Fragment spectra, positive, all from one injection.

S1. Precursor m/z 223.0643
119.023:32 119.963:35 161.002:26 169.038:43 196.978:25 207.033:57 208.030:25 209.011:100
Reads as metal adduct ion. Eluted at 4.7 min.

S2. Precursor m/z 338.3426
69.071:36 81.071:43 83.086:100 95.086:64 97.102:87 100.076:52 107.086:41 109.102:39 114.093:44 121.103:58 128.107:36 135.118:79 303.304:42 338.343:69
C22H44NO+; most likely C22H43NO as [M+H]+. No structure assigned. Class: Fatty Acyls. Eluted at 6.7 min.

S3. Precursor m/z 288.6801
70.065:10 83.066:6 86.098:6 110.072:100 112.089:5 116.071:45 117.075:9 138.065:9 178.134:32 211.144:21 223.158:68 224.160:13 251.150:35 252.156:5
Low-mass fragments fit 86.098 C5H12N+, 70.065 C4H8N+. Eluted at 2.8 min.

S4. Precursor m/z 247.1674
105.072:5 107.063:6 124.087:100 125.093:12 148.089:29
Ion formula probably C12H19N6+. This scan alone may not settle the call. Eluted at 6.1 min.

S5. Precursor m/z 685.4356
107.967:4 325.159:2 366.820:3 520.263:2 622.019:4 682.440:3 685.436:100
Ion formula probably C42H63NaO4P+. Another ion of the same compound would help confirm this. Eluted at 6.6 min.

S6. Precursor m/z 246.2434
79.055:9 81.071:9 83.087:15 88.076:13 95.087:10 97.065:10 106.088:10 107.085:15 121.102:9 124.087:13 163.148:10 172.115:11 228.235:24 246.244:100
Composition C14H32NO2+; not identified further. Eluted at 3.7 min.

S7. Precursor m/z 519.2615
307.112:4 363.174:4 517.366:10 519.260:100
Ion formula probably C24H40N4NaO5S+. Another ion of the same compound would help confirm this. Eluted at 5.6 min.

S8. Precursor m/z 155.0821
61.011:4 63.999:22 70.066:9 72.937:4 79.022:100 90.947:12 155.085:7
C7H11N2O2+; most likely C7H10N2O2 as [M+H]+. No structure assigned. Some main peaks are unassigned, so the spectrum may be mixed. Eluted at 2.7 min.

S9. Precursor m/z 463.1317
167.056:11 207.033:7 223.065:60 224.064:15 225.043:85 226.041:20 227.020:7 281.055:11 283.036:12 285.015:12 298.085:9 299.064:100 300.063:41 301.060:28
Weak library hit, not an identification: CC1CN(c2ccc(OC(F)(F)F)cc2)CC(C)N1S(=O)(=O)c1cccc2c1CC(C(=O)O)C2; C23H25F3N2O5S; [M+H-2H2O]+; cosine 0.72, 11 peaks. Eluted at 5.8 min.

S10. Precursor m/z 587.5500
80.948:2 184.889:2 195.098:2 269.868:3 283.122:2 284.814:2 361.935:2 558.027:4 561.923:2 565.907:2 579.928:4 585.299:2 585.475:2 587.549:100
Reads as inorganic or metal-containing ion. This scan alone may not settle the call. Eluted at 7.1 min.

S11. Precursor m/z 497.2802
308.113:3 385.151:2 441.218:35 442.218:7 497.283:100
Neutral losses: C4H8 to 441.218. Tentatively Cc1c(C)c(S(=O)(=O)NC(N)=NCCCC(N)C(=O)OC(C)(C)C)c(C)c2c1OC(C)(C)CC2 (C24H40N4O5S, [M+H]+). This scan alone may not settle the call. Eluted at 5.7 min.
Candidates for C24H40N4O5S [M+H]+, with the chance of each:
  0.61 Cc1c(C)c(S(=O)(=O)NC(N)=NCCCC(N)C(=O)OC(C)(C)C)c(C)c2c1OC(C)(C)CC2
  0.39 something else

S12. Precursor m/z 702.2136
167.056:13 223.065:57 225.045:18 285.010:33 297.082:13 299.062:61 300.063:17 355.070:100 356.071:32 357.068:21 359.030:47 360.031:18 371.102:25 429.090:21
Reads as siloxane background ion. Eluted at 6.9 min.

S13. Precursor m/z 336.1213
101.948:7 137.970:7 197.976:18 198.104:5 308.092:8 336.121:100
Neutral losses: C2H4 to 308.092. Composition C18H19NNaO4+; not identified further. Another ion of the same compound would help confirm this. Eluted at 4.4 min.

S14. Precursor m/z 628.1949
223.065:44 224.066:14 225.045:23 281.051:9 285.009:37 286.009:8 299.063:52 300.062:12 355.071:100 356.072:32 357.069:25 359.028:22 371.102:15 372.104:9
Reads as siloxane background ion. Eluted at 6.5 min.

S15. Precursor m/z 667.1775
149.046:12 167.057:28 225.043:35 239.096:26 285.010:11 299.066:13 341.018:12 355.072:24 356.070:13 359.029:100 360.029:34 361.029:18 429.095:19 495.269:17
Reads as siloxane background ion. Eluted at 6.9 min.

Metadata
Instrument: impact HD
Run details: run type: blank
Project: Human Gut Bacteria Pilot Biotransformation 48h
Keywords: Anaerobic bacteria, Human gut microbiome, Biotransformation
